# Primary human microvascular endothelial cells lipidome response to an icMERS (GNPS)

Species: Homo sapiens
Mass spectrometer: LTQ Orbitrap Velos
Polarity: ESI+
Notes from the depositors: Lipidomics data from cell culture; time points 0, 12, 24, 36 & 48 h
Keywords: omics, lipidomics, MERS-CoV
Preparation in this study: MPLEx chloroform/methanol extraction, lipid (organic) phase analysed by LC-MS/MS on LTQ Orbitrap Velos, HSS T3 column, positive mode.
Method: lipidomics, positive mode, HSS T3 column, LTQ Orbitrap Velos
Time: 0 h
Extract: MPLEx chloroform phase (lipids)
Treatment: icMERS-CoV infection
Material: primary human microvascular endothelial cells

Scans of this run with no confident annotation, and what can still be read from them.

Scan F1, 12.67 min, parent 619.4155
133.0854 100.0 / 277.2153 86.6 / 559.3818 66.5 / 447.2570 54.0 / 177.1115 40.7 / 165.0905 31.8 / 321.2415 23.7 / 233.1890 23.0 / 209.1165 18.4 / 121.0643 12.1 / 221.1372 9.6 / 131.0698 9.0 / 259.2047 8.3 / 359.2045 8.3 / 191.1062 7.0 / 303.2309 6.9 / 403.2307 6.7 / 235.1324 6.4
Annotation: Fragments with one fitting formula: 133.0854 C6H13O3+, 131.0698 C6H11O3+, 121.0643 C8H9O+.

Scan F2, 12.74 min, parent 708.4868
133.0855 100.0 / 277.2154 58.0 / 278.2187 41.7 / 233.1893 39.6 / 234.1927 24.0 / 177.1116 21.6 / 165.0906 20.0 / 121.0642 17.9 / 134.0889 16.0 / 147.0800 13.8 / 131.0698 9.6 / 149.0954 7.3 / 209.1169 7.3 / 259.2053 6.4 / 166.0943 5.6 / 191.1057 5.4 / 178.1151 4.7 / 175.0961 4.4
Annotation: Tentatively CCCCCCCCc1ccc(OCCOCCOCCOCCOCCOCCOCCOCCOCCOCCOCCO)cc1 or a related isomer (C36H66O12, [M+NH4]+).
Peak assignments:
m/z 121.0642 C8H9O+
m/z 131.0698 C6H11O3+
m/z 133.0855 C6H13O3+
m/z 147.0800 C10H11O+
m/z 149.0954 C10H13O+
m/z 165.0906 C10H13O2+
m/z 175.0961 C8H15O4+
m/z 177.1116 C8H17O4+
m/z 191.1057 C12H15O2+
m/z 209.1169 C12H17O3+
m/z 233.1893 C16H25O+
m/z 259.2053 C18H27O+
m/z 277.2154 C18H29O2+
Candidates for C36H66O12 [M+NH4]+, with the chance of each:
CCCCCCCCc1ccc(OCCOCCOCCOCCOCCOCCOCCOCCOCCOCCOCCO)cc1: 21%
Octoxynol-11, CC(C)(C)CC(C)(C)c1ccc(OCCOCCOCCOCCOCCOCCOCCOCCOCCOCCOCCO)cc1: 19%
not listed: 60%

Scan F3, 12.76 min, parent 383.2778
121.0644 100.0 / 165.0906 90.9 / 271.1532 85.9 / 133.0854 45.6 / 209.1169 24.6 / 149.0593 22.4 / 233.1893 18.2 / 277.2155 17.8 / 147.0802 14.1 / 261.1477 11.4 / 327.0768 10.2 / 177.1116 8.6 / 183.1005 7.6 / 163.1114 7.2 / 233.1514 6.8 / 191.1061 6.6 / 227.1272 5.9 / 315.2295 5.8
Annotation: Likely Triton X-45(n=4), CC(C)(C)CC(C)(C)c1ccc(OCCOCCOCCOCCO)cc1 (C22H38O5, [M+H]+). Class: Benzene and substituted derivatives.
Peak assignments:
m/z 121.0644 C8H9O+
m/z 147.0802 C10H11O+
m/z 149.0593 C9H9O2+
m/z 163.1114 C11H15O+
m/z 165.0906 C10H13O2+
m/z 183.1005 C10H15O3+
m/z 191.1061 C12H15O2+
m/z 209.1169 C12H17O3+
m/z 227.1272 C12H19O4+
m/z 233.1893 C16H25O+ (piece *CCOc1ccc(C(C)(C)CC(C)(C)C)cc1)
m/z 271.1532 C14H23O5+ (piece *c1ccc(OCCOCCOCCOCCO)cc1)
m/z 277.2155 C18H29O2+ (piece *CCOCCOc1ccc(C(C)(C)CC(C)(C)C)cc1)
m/z 315.2295 C21H31O2+ (CH8O3 lost)
Candidates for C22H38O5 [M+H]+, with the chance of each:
Triton X-45(n=4), CC(C)(C)CC(C)(C)c1ccc(OCCOCCOCCOCCO)cc1: 75%
not listed: 25%

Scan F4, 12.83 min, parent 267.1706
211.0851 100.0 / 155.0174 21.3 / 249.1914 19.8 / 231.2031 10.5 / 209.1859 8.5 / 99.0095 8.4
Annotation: Ion formula C12H28O4P+; adduct and structure open. A better scan would help confirm this. Some main peaks are unassigned, so the spectrum may be mixed.

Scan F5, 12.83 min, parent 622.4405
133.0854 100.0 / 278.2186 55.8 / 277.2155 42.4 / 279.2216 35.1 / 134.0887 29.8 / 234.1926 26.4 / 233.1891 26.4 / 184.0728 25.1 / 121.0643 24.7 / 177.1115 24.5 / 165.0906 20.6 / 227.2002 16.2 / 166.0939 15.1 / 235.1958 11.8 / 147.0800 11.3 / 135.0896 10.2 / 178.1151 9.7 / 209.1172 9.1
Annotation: Tentative composition C32H62NO10+. The selected precursor is its M+2 isotope peak.

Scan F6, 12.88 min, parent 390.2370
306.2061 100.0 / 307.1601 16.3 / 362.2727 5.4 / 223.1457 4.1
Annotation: Ranked ion formulas (unconfirmed): C21H32N3O4+, score 0.08.

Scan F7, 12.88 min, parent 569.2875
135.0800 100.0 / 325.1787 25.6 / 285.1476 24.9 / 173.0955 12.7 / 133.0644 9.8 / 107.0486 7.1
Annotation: Tentatively CC(C)(c1ccc(O)cc1)c1ccc(OCC(O)COc2ccc(C(C)(C)c3ccc(OCC4CO4)cc3)cc2)cc1 or a related isomer (C36H40O6, [M+H]+). Class: Benzene and substituted derivatives.
Peak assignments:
m/z 107.0486 C7H7O+
m/z 133.0644 C9H9O+
m/z 135.0800 C9H11O+
m/z 173.0955 C12H13O+
m/z 285.1476 C18H21O3+
m/z 325.1787 C21H25O3+
Candidates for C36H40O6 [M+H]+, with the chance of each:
CC1(C)c2ccc(cc2)OCC(O)COc2ccc(cc2)C(C)(C)c2ccc(cc2)OCC(O)COc2ccc1cc2: 30%
CC(C)(c1ccc(O)cc1)c1ccc(OCC(O)COc2ccc(C(C)(C)c3ccc(OCC4CO4)cc3)cc2)cc1: 25%
not listed: 45%

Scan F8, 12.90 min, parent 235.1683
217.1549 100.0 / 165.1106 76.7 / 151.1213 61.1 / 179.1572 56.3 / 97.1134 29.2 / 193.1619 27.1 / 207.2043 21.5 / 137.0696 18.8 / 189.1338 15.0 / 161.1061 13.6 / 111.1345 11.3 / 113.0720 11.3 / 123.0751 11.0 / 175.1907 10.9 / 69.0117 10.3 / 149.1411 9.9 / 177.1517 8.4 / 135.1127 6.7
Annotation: Ion formula C15H23O2+; adduct and structure open. A better scan would help confirm this. Some main peaks are unassigned, so the spectrum may be mixed.

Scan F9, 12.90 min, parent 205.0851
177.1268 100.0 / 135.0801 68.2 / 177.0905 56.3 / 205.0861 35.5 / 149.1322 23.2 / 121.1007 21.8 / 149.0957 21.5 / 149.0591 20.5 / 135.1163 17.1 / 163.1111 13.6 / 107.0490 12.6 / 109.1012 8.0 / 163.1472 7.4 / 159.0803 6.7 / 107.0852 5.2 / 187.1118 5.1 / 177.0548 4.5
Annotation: Tentative composition C12H13O3+.
Peak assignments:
m/z 107.0490 C7H7O+ (C5H6O2 lost)
m/z 107.0852 C8H11+ (C4H2O3 lost)
m/z 121.1007 C9H13+ (C3O3 lost)
m/z 135.0801 C9H11O+ (C3H2O2 lost)
m/z 149.0591 C9H9O2+ (C3H4O lost)
m/z 149.0957 C10H13O+ (C2O2 lost)
m/z 159.0803 C11H11O+ (CH2O2 lost)
m/z 177.0548 C10H9O3+ (C2H4 lost)
m/z 177.0905 C11H13O2+ (CO lost)
m/z 205.0861 C12H13O3+ (precursor)

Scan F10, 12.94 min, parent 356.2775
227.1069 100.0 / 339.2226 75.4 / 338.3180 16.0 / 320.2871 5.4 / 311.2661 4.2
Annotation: Ion formula C20H38NO4+; adduct and structure open. A better scan would help confirm this. Some main peaks are unassigned, so the spectrum may be mixed.

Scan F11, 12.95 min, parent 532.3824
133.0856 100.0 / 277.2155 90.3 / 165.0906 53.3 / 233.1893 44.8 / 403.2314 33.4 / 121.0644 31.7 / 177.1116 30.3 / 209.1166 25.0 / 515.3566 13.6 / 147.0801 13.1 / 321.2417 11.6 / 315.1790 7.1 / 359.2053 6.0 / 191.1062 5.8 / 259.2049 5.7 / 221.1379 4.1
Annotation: Likely CC(C)(C)CC(C)(C)c1ccc(OCCOCCOCCOCCOCCOCCOCCO)cc1 (C28H50O8, [M+NH4]+). Class: Benzene and substituted derivatives.
Peak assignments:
m/z 121.0644 C8H9O+
m/z 147.0801 C10H11O+
m/z 165.0906 C10H13O2+
m/z 191.1062 C12H15O2+
m/z 209.1166 C12H17O3+
m/z 233.1893 C16H25O+ (piece *CCOc1ccc(C(C)(C)CC(C)(C)C)cc1)
m/z 259.2049 C18H27O+
m/z 277.2155 C18H29O2+ (piece *CCOCCOc1ccc(C(C)(C)CC(C)(C)C)cc1)
m/z 315.1790 C16H27O6+
m/z 359.2053 C18H31O7+
m/z 403.2314 C20H35O8+ (piece *c1ccc(OCCOCCOCCOCCOCCOCCOCCO)cc1)
m/z 515.3566 C28H51O8+ (NH3 lost)
Candidates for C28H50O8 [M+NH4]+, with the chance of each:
CC(C)(C)CC(C)(C)c1ccc(OCCOCCOCCOCCOCCOCCOCCO)cc1: 74%
not listed: 26%

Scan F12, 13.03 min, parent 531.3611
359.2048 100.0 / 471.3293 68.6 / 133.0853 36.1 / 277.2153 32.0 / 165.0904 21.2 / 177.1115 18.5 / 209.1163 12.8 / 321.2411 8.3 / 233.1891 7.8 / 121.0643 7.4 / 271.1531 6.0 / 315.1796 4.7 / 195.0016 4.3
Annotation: Tentative composition C27H51N2O8+.
Peak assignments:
m/z 121.0643 C8H9O+
m/z 165.0904 C10H13O2+
m/z 209.1163 C12H17O3+
m/z 233.1891 C16H25O+
m/z 271.1531 C14H23O5+
m/z 277.2153 C18H29O2+
m/z 315.1796 C16H27O6+
m/z 321.2411 C20H33O3+
m/z 359.2048 C18H31O7+
m/z 471.3293 C26H47O7+ (CH4N2O lost)
Candidates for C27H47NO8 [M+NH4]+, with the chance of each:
CC(C)(C)CC(C)(C)c1ccc(OCCOCCOCCOCCOCCOCCOC(N)=O)cc1 (in silico): 20%
not listed: 80%

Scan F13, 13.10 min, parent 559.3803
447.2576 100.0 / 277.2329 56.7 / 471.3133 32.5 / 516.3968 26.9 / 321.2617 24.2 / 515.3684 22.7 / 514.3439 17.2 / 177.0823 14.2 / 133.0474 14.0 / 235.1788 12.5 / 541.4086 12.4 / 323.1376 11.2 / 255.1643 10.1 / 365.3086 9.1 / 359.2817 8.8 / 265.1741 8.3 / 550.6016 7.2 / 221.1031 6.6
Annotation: Ion formula C30H55O9+; adduct and structure open. A better scan would help confirm this. Some main peaks are unassigned, so the spectrum may be mixed.

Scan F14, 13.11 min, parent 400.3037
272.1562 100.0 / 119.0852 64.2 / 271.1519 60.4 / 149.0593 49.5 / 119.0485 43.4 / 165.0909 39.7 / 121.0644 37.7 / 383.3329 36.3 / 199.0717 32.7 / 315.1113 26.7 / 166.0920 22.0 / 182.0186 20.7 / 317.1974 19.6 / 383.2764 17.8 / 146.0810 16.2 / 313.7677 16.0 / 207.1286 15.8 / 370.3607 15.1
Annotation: Tentative composition C22H42NO5+.
Peak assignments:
m/z 119.0485 C8H7O+
m/z 119.0852 C9H11+
m/z 121.0644 C8H9O+
m/z 146.0810 C6H12NO3+
m/z 149.0593 C9H9O2+
m/z 165.0909 C10H13O2+
m/z 271.1519 C14H23O5+
m/z 383.2764 C22H39O5+ (NH3 lost)

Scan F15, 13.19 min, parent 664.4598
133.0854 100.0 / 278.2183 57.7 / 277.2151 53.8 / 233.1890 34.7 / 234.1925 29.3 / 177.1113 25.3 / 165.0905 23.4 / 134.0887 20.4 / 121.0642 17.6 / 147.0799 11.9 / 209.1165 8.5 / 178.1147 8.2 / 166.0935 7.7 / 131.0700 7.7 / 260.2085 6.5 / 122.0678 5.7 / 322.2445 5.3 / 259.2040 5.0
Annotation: Tentatively Oxtoxynol-10, CC(C)(C)CC(C)(C)c1ccc(OCCOCCOCCOCCOCCOCCOCCOCCOCCOCCO)cc1 or a related isomer (C34H62O11, [M+NH4]+). Class: Benzene and substituted derivatives.
Peak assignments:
m/z 121.0642 C8H9O+
m/z 131.0700 C6H11O3+
m/z 133.0854 C6H13O3+
m/z 147.0799 C10H11O+
m/z 165.0905 C10H13O2+
m/z 177.1113 C8H17O4+
m/z 209.1165 C12H17O3+
m/z 233.1890 C16H25O+
m/z 259.2040 C18H27O+
m/z 277.2151 C18H29O2+
Candidates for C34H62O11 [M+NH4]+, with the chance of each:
Oxtoxynol-10, CC(C)(C)CC(C)(C)c1ccc(OCCOCCOCCOCCOCCOCCOCCOCCOCCOCCO)cc1: 36%
CCCCCCCCc1ccc(OCCOCCOCCOCCOCCOCCOCCOCCOCCOCCO)cc1: 8%
CCCCCC(C)(C)c1ccc(OCCOCCOCCOCCOCCOCCOCCOCCOCCOCCO)cc1: 5%
not listed: 51%

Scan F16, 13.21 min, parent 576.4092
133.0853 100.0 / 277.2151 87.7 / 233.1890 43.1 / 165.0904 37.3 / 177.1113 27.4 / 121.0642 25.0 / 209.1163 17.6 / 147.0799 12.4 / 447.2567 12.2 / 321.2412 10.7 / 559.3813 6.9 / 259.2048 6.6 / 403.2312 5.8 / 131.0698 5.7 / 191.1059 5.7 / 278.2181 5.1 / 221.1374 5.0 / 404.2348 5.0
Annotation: Tentatively Anapoe-X-114, CC(C)(C)CC(C)(C)c1ccc(OCCOCCOCCOCCOCCOCCOCCOCCO)cc1 (C30H54O9, [M+NH4]+). Class: Benzene and substituted derivatives.
Peak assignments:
m/z 121.0642 C8H9O+
m/z 131.0698 C6H11O3+
m/z 133.0853 C6H13O3+
m/z 147.0799 C10H11O+
m/z 165.0904 C10H13O2+
m/z 177.1113 C8H17O4+
m/z 191.1059 C12H15O2+
m/z 209.1163 C12H17O3+
m/z 221.1374 C10H21O5+
m/z 233.1890 C16H25O+
m/z 259.2048 C18H27O+
m/z 277.2151 C18H29O2+
m/z 403.2312 C20H35O8+
m/z 447.2567 C22H39O9+
m/z 559.3813 C30H55O9+ (NH3 lost)
Candidates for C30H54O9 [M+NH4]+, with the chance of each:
Anapoe-X-114, CC(C)(C)CC(C)(C)c1ccc(OCCOCCOCCOCCOCCOCCOCCOCCO)cc1: 61%
not listed: 39%

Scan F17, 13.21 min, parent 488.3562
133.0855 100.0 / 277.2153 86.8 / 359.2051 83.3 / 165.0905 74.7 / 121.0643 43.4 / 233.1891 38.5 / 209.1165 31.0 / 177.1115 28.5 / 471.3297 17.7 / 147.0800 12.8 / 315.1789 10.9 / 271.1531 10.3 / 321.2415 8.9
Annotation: Likely CC(C)(C)CC(C)(C)c1ccc(OCCOCCOCCOCCOCCOCCO)cc1 (C26H46O7, [M+NH4]+). Class: Benzene and substituted derivatives.
Peak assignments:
m/z 121.0643 C8H9O+
m/z 147.0800 C10H11O+
m/z 165.0905 C10H13O2+
m/z 209.1165 C12H17O3+
m/z 233.1891 C16H25O+ (piece *CCOc1ccc(C(C)(C)CC(C)(C)C)cc1)
m/z 271.1531 C14H23O5+
m/z 315.1789 C16H27O6+
m/z 359.2051 C18H31O7+ (piece *c1ccc(OCCOCCOCCOCCOCCOCCO)cc1)
m/z 471.3297 C26H47O7+ (NH3 lost)
Candidates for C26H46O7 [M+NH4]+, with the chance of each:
CC(C)(C)CC(C)(C)c1ccc(OCCOCCOCCOCCOCCOCCO)cc1: 73%
not listed: 27%

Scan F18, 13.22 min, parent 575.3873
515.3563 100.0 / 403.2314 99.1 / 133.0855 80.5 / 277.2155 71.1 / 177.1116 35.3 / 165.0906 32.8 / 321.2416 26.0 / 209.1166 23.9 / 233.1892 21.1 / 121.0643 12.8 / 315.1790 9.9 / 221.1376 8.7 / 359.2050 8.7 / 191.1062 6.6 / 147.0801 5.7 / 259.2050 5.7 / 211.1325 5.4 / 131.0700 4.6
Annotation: Ranked ion formulas (unconfirmed): C29H55N2O9+, score 0.32. Fragments with one fitting formula: 133.0855 C6H13O3+, 121.0643 C8H9O+.

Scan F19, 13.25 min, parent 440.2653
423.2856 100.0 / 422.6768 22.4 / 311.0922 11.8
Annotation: Ion formula C20H42NO7S+; adduct and structure open. A better scan would help confirm this. Some main peaks are unassigned, so the spectrum may be mixed.

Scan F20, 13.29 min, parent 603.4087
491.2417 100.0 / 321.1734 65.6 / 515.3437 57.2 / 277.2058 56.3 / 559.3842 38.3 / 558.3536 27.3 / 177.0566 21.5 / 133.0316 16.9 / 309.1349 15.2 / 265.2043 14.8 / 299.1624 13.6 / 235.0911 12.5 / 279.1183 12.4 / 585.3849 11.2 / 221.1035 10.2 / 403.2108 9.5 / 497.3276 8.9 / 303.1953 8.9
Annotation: Tentative composition C32H59O10+. A better scan would help confirm this. Some main peaks are unassigned, so the spectrum may be mixed.

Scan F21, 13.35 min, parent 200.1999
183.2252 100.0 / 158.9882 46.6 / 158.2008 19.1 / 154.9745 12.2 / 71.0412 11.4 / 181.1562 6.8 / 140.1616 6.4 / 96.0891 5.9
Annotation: Tentative composition C12H26NO+.

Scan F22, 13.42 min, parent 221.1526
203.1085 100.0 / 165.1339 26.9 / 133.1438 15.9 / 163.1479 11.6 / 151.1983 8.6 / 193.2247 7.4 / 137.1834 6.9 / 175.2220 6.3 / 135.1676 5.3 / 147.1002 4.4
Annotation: Ion formula C14H21O2+; adduct and structure open. A better scan would help confirm this. Some main peaks are unassigned, so the spectrum may be mixed.

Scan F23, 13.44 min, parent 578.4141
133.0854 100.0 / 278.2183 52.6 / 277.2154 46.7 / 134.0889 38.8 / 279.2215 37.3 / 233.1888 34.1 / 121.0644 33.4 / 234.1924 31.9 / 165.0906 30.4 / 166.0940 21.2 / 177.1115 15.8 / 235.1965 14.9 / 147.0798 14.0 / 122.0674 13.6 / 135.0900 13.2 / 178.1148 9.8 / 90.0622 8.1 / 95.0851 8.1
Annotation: Tentative composition C30H58NO9+. The selected precursor is its M+2 isotope peak.

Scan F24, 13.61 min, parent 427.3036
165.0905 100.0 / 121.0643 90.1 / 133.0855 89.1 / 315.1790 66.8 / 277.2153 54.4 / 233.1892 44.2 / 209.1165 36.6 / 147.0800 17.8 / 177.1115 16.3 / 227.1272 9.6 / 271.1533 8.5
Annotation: Tentatively CC(C)(C)CC(C)(C)c1ccc(OCCOCCOCCOCCOCCO)cc1 (C24H42O6, [M+H]+). Class: Benzene and substituted derivatives.
Peak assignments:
m/z 121.0643 C8H9O+
m/z 147.0800 C10H11O+
m/z 165.0905 C10H13O2+
m/z 209.1165 C12H17O3+
m/z 227.1272 C12H19O4+
m/z 233.1892 C16H25O+
m/z 271.1533 C14H23O5+
m/z 277.2153 C18H29O2+
m/z 315.1790 C16H27O6+
Candidates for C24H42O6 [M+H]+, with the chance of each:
CC(C)(C)CC(C)(C)c1ccc(OCCOCCOCCOCCOCCO)cc1: 69%
CCCCCC(C)(C)c1ccc(OCCOCCOCCOCCOCCO)cc1: 4%
not listed: 27%

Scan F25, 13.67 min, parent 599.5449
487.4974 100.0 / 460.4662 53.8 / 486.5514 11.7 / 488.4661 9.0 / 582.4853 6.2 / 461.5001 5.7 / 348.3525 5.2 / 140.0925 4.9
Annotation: Likely formula C35H66N8 ([M+H]+, ion C35H67N8+). A better scan would help confirm this.
Peak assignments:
m/z 140.0925 C5H10N5+
m/z 488.4661 C30H58N5+
Candidates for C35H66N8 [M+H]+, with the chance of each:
CC(C)(C)CC(C)(C)Nc1nc2nc(n1)N(C1CC(C)(C)NC(C)(C)C1)CCCCCCN2C1CC(C)(C)NC(C)(C)C1: 20%
Cc1nc(NC2CCCCC2)nc(N(CCCCCCN(C)C2CC(C)(C)NC(C)(C)C2)C2CC(C)(C)NC(C)(C)C2)n1: 5%
not listed: 75%
